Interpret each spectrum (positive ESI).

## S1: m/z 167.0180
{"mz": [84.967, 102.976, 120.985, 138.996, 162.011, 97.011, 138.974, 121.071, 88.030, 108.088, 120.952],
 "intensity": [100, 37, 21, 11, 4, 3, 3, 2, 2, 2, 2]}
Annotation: Reads as inorganic or metal-containing ion. Estimated probability 0.80. RT 0.7 min.

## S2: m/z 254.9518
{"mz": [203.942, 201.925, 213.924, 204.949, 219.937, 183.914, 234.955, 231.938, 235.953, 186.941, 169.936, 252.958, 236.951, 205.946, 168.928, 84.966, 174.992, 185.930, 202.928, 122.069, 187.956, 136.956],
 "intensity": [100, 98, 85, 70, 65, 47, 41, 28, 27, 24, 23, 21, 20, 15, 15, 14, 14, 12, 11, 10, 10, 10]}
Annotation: Reads as inorganic or metal-containing ion. Estimated probability 0.80. RT 0.8 min.

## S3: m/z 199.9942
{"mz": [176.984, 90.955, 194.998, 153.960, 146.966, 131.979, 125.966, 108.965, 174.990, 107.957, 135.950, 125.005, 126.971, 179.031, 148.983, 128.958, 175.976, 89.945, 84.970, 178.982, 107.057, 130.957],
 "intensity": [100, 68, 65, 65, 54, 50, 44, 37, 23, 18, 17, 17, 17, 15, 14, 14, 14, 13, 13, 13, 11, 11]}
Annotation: Reads as inorganic or metal-containing ion. Estimated probability 0.80. RT 0.8 min.

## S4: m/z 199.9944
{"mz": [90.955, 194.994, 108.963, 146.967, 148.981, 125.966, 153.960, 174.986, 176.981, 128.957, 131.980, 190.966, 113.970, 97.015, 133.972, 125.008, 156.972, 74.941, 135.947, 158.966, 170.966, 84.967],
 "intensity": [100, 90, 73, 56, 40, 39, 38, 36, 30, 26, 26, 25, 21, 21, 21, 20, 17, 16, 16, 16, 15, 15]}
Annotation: Reads as inorganic or metal-containing ion. Estimated probability 0.80. RT 0.9 min.

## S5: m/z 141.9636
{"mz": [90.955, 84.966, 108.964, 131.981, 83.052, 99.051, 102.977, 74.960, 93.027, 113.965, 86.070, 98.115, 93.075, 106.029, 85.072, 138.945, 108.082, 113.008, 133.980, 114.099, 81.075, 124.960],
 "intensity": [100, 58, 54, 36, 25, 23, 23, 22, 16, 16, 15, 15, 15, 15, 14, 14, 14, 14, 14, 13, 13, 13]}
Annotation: Reads as inorganic or metal-containing ion. A better scan would help confirm this. Estimated probability 0.78. RT 0.8 min.

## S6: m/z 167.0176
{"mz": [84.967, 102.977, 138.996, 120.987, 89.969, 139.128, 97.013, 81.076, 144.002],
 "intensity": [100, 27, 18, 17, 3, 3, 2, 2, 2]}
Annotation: Reads as inorganic or metal-containing ion. Estimated probability 0.80. RT 0.9 min.

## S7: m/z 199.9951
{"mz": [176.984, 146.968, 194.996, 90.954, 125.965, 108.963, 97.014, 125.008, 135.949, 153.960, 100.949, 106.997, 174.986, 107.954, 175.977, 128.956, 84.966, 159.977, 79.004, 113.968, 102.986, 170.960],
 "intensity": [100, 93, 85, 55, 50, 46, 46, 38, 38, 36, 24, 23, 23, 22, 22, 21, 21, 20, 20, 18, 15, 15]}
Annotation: Reads as inorganic or metal-containing ion. Estimated probability 0.80. RT 0.7 min.

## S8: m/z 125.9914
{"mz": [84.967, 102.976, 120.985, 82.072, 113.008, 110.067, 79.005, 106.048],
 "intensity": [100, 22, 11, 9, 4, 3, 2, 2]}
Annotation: Reads as inorganic or metal-containing ion. Estimated probability 0.80. RT 0.9 min.

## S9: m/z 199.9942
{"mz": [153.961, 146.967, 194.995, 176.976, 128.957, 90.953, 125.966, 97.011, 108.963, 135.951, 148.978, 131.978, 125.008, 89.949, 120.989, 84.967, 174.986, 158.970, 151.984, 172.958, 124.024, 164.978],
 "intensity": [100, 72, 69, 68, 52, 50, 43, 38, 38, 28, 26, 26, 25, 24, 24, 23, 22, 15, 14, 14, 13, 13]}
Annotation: Reads as inorganic or metal-containing ion. Estimated probability 0.80. RT 0.8 min.

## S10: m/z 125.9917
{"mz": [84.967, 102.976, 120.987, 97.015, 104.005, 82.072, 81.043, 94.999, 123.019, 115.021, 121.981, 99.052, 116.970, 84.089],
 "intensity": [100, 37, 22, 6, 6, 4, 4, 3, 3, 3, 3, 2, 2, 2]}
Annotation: Reads as inorganic or metal-containing ion. Estimated probability 0.80. RT 0.9 min.

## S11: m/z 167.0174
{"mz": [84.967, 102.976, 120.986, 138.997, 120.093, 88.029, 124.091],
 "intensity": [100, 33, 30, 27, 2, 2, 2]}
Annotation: Reads as inorganic or metal-containing ion. Estimated probability 0.80. RT 0.8 min.

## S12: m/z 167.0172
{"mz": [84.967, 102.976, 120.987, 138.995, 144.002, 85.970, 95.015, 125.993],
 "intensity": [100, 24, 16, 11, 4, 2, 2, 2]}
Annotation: Reads as inorganic or metal-containing ion. Estimated probability 0.80. RT 0.9 min.

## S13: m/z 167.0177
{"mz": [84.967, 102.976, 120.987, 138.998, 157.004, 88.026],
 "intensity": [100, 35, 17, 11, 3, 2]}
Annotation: Reads as inorganic or metal-containing ion. Estimated probability 0.80. RT 0.9 min.

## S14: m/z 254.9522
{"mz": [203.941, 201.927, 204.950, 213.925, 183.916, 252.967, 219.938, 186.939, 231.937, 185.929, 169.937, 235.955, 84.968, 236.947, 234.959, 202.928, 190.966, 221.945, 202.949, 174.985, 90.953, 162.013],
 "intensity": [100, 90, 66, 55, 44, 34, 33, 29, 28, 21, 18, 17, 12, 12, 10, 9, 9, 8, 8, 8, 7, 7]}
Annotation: Reads as inorganic or metal-containing ion. Estimated probability 0.80. RT 0.8 min.

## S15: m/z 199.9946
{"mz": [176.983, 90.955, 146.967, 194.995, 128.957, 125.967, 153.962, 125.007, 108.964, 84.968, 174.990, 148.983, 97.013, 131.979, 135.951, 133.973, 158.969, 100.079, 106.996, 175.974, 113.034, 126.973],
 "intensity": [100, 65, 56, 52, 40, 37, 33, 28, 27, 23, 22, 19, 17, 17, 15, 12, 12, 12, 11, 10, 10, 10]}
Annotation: Reads as inorganic or metal-containing ion. Estimated probability 0.80. RT 0.6 min.

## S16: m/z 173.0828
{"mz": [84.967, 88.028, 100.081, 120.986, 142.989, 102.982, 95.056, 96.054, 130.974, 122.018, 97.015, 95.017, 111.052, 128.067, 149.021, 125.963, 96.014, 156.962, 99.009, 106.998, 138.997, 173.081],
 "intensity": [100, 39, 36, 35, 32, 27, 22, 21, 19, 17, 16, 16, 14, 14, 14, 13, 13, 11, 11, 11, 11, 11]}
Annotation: No confident match or formula. RT 0.8 min.

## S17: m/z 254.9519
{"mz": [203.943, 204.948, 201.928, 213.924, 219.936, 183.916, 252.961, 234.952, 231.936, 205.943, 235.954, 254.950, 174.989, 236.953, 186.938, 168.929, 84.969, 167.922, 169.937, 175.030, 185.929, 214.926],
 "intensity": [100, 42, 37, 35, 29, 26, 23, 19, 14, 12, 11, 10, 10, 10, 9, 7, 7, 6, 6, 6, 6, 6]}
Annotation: Reads as inorganic or metal-containing ion. Estimated probability 0.80. RT 0.8 min.

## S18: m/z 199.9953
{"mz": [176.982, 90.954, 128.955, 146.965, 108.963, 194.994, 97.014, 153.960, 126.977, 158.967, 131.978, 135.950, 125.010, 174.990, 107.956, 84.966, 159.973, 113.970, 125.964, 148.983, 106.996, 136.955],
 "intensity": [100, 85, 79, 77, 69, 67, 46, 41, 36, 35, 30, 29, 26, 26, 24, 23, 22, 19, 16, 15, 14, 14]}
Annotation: Reads as inorganic or metal-containing ion. Estimated probability 0.80. RT 0.7 min.

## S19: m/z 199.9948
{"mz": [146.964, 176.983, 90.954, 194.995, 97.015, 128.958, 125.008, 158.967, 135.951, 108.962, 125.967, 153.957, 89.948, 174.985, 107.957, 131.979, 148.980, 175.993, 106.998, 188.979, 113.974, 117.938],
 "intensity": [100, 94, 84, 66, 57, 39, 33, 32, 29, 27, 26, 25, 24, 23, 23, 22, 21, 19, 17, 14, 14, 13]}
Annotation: Reads as inorganic or metal-containing ion. Estimated probability 0.80. RT 0.7 min.

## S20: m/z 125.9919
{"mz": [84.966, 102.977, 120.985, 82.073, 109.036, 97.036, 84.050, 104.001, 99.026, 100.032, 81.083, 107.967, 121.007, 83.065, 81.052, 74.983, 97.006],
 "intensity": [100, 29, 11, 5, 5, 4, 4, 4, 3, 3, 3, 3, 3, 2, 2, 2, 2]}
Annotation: Reads as inorganic or metal-containing ion. Estimated probability 0.80. RT 0.9 min.

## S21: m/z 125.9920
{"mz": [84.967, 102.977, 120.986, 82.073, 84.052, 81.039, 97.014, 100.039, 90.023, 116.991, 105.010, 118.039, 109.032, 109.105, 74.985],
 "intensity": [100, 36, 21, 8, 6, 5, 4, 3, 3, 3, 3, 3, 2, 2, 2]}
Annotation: Reads as inorganic or metal-containing ion. Estimated probability 0.80. RT 0.8 min.

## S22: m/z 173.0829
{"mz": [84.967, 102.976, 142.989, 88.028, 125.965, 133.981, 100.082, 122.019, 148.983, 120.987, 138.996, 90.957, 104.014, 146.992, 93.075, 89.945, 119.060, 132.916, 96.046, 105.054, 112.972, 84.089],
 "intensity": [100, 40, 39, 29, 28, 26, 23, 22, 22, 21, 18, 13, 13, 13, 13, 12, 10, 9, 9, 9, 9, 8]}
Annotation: No annotation. RT 0.7 min.

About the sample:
Mass spectrometer: impact
Run type: blank
Method: aqueous extract, LC-MS positive
Study: Leishmania major ear infection Apr 2017
Accession: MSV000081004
